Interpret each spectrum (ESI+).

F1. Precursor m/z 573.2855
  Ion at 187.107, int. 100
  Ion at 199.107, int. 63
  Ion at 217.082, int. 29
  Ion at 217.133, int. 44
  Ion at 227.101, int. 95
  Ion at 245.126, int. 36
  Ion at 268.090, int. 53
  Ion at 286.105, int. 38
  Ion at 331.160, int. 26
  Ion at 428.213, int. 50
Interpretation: Likely formula C24H40N6O10 ([M+H]+, ion C24H41N6O10+). Elutes at 2.0 min.
Fragment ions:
- 217.133: C13H17N2O+
- 199.107: C9H15N2O3+
- 187.107: C8H15N2O3+

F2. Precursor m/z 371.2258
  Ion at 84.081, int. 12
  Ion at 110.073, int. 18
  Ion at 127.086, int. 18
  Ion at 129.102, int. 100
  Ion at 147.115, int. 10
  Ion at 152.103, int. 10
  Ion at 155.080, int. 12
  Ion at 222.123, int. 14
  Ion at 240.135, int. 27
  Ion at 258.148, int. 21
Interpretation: By mass alone: 84.081 C5H10N+. No formula scored well. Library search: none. Elutes at 2.2 min.

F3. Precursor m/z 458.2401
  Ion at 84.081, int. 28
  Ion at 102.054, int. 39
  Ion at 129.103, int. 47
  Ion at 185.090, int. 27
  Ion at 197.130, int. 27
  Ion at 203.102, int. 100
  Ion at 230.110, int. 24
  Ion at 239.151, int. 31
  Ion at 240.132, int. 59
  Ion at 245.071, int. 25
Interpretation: By mass alone: 102.054 C4H8NO2+, 84.081 C5H10N+. Possible markers: 84.081 (lysine or pipecolate immonium). No formula scored well. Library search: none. Elutes at 2.3 min.

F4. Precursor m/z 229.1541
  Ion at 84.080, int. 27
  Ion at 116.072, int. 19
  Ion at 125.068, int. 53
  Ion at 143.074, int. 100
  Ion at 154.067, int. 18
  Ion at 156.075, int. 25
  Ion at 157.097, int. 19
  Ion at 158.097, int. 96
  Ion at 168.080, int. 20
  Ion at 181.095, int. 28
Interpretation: Tentative composition C11H21N2O3+. A better scan would help confirm this. Elutes at 2.3 min.

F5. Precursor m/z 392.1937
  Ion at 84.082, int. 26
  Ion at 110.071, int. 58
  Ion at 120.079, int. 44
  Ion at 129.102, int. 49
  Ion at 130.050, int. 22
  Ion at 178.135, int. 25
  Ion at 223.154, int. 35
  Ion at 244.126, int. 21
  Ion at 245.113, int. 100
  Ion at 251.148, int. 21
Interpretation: By mass alone: 84.082 C5H10N+. Possible markers: 84.082 (lysine or pipecolate immonium). No formula scored well. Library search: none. Elutes at 2.5 min.

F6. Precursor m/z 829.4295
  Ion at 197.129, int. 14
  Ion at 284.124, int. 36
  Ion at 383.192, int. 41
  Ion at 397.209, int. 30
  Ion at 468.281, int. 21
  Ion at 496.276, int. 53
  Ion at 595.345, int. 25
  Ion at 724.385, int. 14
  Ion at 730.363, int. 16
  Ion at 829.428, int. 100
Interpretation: Tentative composition C36H61N8O14+. Elutes at 2.9 min.
Fragment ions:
- 829.428: precursor
- 730.363: C31H52N7O13+ (C5H9NO lost)
- 197.129: C10H17N2O2+

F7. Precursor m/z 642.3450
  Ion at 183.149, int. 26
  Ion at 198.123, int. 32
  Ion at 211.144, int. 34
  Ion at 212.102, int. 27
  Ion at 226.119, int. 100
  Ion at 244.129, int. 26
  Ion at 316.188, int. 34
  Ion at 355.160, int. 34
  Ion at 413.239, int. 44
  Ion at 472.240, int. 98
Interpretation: Likely formula C28H47N7O10 ([M+H]+, ion C28H48N7O10+). A better scan would help confirm this. Elutes at 3.1 min.
Fragment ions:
- 226.119: C10H16N3O3+
- 211.144: C11H19N2O2+
- 198.123: C9H16N3O2+
- 183.149: C10H19N2O+

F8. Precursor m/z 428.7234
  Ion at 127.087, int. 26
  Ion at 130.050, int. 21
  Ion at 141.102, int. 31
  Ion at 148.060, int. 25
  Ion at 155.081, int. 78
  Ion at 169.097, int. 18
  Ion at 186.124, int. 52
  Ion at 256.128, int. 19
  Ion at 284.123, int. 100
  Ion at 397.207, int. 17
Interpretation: No formula scored well. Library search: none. Elutes at 3.1 min.

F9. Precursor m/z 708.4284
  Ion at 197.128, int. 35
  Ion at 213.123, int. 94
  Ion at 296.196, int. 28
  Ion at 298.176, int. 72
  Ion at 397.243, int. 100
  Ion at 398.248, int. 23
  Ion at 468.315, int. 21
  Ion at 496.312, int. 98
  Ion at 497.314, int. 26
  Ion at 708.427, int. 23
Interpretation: [M+H]+ of C34H57N7O9; probably CC(C)C(NC(=O)C(NC(=O)C1CCCN1C(=O)C(N)C(C)O)C(C)C)C(=O)NC(C(=O)N1CCCC1C(=O)N1CCCC1C(=O)O)C(C)C or a near isomer. Elutes at 3.2 min.
Possible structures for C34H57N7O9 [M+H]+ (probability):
- CC(C)C(NC(=O)C(NC(=O)C1CCCN1C(=O)C(N)C(C)O)C(C)C)C(=O)NC(C(=O)N1CCCC1C(=O)N1CCCC1C(=O)O)C(C)C (78%)
- other (22%)
Fragment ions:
- 708.427: precursor
- 213.123: C10H17N2O3+
- 197.128: C10H17N2O2+

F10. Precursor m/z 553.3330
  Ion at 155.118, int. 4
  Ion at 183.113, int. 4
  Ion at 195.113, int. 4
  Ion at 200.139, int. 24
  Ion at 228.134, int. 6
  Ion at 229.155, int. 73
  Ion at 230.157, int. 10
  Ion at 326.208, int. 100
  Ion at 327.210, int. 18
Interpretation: Tentatively CCC(C)C(NC(=O)C(N)CC(N)=O)C(=O)N1CCCC1C(=O)N1CCCC1C(=O)NC(CC(C)C)C(=O)O or a related isomer (C26H44N6O7, [M+H]+). Elutes at 3.4 min.
Possible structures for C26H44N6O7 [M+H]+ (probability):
- CCC(C)C(NC(=O)C(N)CC(N)=O)C(=O)N1CCCC1C(=O)N1CCCC1C(=O)NC(CC(C)C)C(=O)O (30%)
- CCC(C)C(NC(=O)C1CCCN1C(=O)C1CCCN1C(=O)C(NC(=O)C(N)CC(N)=O)C(C)CC)C(=O)O (in silico) (10%)
- other (60%)
Fragment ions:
- 229.155: C11H21N2O3+
- 228.134: C10H18N3O3+
- 200.139: C9H18N3O2+
- 195.113: C10H15N2O2+
- 155.118: C8H15N2O+

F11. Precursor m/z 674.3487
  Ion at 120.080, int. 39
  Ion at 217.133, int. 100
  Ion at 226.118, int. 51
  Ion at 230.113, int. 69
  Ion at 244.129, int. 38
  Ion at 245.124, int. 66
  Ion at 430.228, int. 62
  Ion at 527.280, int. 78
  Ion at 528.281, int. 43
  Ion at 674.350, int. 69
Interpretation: No formula scored well. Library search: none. Elutes at 3.4 min.

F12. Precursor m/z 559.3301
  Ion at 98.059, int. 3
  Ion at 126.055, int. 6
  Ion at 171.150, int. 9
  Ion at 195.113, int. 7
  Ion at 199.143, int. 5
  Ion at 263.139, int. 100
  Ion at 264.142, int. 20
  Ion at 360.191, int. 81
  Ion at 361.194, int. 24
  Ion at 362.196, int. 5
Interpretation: [M+H]+ of C29H43N5O6; probably CC(C)C(N)C(=O)NC(C(=O)N1CCCC1C(=O)N1CCCC1C(=O)NC(Cc1ccccc1)C(=O)O)C(C)C or a near isomer. Class: Polypeptides. What was isolated is the M+1 isotope of that ion. Elutes at 3.6 min.

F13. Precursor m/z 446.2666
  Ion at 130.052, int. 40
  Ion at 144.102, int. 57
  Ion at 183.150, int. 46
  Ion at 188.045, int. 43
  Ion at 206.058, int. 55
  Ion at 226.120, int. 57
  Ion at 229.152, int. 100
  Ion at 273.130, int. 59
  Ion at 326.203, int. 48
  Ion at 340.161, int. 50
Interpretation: No formula scored well. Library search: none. Elutes at 3.8 min.

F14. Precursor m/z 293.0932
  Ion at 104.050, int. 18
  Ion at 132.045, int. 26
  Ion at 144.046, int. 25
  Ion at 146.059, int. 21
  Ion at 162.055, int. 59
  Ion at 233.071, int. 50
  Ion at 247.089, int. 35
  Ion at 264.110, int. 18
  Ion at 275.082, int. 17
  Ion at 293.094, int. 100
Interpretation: Likely formula C17H12N2O3 ([M+H]+, ion C17H13N2O3+). Elutes at 4.2 min.
Possible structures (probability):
- O=C1CC2(O)c3ccccc3N3C(=O)c4ccccc4N1C32 as [M+H]+ (18%)
- 2-[(2,5-dioxo-1-phenylpyrrolidin-3-yl)amino]benzoic acid, O=C(O)c1ccccc1NC1CC(=O)N(c2ccccc2)C1=O as [M+H-H2O]+ (7%)
- 3-(1,2-benzoxazol-3-yl)-1-phenylpyrrolidine-2,5-dione, O=C1CC(c2noc3ccccc23)C(=O)N1c1ccccc1 as [M+H]+ (4%)
- other (71%)
Fragment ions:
- 293.094: precursor
- 275.082: C17H11N2O2+ (H2O lost)
- 247.089: C16H11N2O+ (CH2O2 lost)
- 233.071: C15H9N2O+ (C2H4O2 lost)
- 162.055: C9H8NO2+
- 146.059: C9H8NO+
- 144.046: C9H6NO+
- 132.045: C8H6NO+
- 104.050: C7H6N+

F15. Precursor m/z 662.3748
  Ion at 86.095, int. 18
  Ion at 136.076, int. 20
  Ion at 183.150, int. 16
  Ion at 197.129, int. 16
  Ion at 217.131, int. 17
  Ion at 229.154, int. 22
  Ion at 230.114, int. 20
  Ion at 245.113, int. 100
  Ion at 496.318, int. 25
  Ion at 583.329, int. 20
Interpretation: By mass alone: 86.095 C5H12N+. Possible markers: 86.095 (leucine or isoleucine immonium). No formula scored well. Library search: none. Elutes at 4.2 min.

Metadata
Source given for the study: environmental samples
MS platform: maXis
Preparation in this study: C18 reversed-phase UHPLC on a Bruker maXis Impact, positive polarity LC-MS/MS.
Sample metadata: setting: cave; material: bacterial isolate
Title: Cave Bacteria Metabolic Profiling
Accession: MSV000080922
